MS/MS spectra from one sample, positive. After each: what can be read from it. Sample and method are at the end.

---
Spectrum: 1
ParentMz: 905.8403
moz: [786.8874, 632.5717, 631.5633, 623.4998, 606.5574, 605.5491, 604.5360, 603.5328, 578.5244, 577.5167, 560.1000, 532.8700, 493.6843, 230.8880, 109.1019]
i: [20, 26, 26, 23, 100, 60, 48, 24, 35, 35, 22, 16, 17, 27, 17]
The ion is C57H110NO6+. What was isolated is the M+1 isotope of that ion. Elutes at 10 s. Energy setting: 25.

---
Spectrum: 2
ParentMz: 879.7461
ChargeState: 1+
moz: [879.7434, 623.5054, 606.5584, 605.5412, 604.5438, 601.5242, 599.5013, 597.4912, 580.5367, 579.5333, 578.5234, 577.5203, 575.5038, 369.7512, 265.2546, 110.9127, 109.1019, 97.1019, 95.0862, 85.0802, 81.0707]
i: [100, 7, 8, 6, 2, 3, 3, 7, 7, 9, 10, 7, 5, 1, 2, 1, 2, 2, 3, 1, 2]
Fragments with one fitting formula: 109.1019 C8H13+, 97.1019 C7H13+, 95.0862 C7H11+, 81.0707 C6H9+. Elutes at 15 s. Energy setting: 25.

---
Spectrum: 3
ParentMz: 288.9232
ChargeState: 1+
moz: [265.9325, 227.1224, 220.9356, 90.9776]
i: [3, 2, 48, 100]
Likely inorganic or metal-containing ion. (p = 0.65). Elutes at 46 s. Energy setting: 25.

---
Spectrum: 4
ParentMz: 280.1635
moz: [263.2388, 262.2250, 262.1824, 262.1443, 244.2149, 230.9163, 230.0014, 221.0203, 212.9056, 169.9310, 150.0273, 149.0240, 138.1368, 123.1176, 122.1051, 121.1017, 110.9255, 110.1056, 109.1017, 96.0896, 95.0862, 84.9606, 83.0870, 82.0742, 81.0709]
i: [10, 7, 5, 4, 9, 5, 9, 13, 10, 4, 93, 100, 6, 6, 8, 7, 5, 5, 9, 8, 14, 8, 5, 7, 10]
The ion is C16H23O4+. What was isolated is the M+1 isotope of that ion. The spectrum may be mixed. Elutes at 52 s. Energy setting: 25.

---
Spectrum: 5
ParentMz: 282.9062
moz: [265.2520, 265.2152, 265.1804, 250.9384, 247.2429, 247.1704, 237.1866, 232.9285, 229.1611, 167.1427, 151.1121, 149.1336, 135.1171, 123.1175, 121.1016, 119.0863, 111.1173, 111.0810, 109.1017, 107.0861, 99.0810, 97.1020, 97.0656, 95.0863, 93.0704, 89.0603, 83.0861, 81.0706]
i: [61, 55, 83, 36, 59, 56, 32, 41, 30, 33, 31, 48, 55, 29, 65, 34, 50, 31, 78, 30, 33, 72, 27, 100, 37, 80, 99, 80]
Fragments with one fitting formula: 81.0706 C6H9+. The spectrum may be mixed. Elutes at 52 s. Energy setting: 25.

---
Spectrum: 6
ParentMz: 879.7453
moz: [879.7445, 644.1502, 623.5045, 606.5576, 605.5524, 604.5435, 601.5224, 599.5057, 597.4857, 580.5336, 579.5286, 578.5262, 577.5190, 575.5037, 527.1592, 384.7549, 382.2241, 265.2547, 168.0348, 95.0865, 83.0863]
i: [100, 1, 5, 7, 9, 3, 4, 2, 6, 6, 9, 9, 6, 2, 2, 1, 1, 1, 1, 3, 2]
The ion is C55H100NaO6+. A better scan would help confirm this. Elutes at 53 s. Energy setting: 25.

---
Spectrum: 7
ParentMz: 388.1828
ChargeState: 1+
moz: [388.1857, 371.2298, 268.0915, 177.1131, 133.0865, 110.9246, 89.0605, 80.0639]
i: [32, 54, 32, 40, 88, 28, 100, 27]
Tentative composition C14H30NO11+. This spectrum alone may not be enough to confirm it. (p = 0.64). Elutes at 54 s. Energy setting: 25.
Peaks:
  89.0605 = C4H9O2+
  133.0865 = C6H13O3+
  177.1131 = C8H17O4+
  388.1857 = precursor

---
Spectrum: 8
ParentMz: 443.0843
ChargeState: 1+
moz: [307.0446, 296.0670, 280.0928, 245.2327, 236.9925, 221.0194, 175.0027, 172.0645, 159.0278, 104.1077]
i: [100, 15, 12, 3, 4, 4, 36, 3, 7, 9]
Fragments with one fitting formula: 104.1077 C5H14NO+. Elutes at 58 s. Energy setting: 25.

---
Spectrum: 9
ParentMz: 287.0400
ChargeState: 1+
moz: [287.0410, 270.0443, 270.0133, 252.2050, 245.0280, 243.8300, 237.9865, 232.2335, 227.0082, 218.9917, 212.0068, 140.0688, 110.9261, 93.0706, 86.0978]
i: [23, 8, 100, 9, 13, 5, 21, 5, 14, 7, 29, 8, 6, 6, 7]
Mass differences fit NH3 to 270.0133. Fragments with one fitting formula: 86.0978 C5H12N+. Formula candidates: C15H9ClFN2O+ (41% of fragment height). Elutes at 58 s. Energy setting: 25.

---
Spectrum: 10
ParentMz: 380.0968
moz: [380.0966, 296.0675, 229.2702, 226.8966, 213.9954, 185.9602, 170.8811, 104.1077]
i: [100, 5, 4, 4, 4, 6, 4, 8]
The ion is C12H23KNO10+. Another ion of the same compound would help confirm this. Elutes at 61 s. Energy setting: 25.

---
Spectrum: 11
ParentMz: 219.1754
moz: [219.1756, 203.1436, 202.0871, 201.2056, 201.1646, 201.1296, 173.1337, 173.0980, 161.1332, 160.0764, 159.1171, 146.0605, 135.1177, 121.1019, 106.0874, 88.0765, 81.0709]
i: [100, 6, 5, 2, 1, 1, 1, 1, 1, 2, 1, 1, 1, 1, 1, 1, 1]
Tentative composition C15H23O+. The spectrum may be mixed. Elutes at 63 s. Energy setting: 25.

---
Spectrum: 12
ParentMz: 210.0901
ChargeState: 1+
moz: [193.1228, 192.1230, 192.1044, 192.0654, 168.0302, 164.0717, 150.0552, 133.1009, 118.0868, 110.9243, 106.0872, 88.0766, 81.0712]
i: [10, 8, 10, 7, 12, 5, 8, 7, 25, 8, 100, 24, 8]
Formula candidates: C7H17NO4P+ (47% of fragment height). If C7H17NO4P+: fragment formulas: 88.0766 C4H10NO+, 81.0712 C6H9+. Elutes at 63 s. Energy setting: 25.

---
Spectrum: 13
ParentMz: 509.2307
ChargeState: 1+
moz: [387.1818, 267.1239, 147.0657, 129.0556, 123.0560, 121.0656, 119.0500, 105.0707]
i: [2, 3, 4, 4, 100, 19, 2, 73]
Tentative composition C28H38KO6+. Another ion of the same compound would help confirm this. Elutes at 66 s. Energy setting: 25.

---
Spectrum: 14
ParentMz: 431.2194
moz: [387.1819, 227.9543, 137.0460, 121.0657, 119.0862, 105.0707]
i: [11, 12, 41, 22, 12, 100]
Fragments with one fitting formula: 121.0657 C8H9O+, 119.0862 C9H11+, 105.0707 C8H9+. Elutes at 67 s. Energy setting: 25.

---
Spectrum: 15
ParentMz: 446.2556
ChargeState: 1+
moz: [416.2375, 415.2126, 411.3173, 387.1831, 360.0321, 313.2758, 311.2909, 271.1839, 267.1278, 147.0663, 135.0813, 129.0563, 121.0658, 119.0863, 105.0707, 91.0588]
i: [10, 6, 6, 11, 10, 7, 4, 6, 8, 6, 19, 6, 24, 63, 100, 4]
Mass differences fit C3H9N to 387.1831. Fragments with one fitting formula: 135.0813 C9H11O+, 129.0563 C6H9O3+, 121.0658 C8H9O+, 119.0863 C9H11+, 105.0707 C8H9+. Elutes at 68 s. Energy setting: 25.

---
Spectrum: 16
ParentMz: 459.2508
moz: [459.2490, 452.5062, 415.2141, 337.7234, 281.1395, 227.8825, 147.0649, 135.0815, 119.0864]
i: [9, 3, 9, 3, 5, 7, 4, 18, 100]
Fragments with one fitting formula: 135.0815 C9H11O+, 119.0864 C9H11+. Formula candidates: C25H35N2O6+ (70% of fragment height). Elutes at 70 s. Energy setting: 25.

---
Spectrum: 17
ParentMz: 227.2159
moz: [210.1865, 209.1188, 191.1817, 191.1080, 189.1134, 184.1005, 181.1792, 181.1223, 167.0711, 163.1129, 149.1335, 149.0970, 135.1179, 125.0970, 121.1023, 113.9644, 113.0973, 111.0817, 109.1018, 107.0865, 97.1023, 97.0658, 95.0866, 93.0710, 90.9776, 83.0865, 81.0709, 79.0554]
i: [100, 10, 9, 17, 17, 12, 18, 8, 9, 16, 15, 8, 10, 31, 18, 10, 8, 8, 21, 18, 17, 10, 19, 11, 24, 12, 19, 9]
No confident match or formula. Elutes at 71 s. Energy setting: 25.

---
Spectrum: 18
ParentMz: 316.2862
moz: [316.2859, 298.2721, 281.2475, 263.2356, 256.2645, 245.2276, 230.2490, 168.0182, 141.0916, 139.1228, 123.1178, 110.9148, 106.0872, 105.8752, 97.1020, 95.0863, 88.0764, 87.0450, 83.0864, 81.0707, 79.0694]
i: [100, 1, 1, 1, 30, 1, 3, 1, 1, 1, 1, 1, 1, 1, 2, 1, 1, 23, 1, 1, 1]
The ion is C18H38NO3+. Elutes at 77 s. Energy setting: 25.

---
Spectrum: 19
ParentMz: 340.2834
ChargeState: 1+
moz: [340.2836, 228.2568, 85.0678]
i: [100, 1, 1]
The ion is C18H39NNaO3+. Another ion of the same compound would help confirm this. Elutes at 78 s. Energy setting: 25.

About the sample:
Mass spectrometer: Thermo Q Exactive Plus Orbitrap
Study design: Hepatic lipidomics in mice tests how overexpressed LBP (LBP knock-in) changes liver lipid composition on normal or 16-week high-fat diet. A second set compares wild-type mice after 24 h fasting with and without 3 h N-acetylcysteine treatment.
Method: positive mode, reversed phase C18
Run type: pooled QC
This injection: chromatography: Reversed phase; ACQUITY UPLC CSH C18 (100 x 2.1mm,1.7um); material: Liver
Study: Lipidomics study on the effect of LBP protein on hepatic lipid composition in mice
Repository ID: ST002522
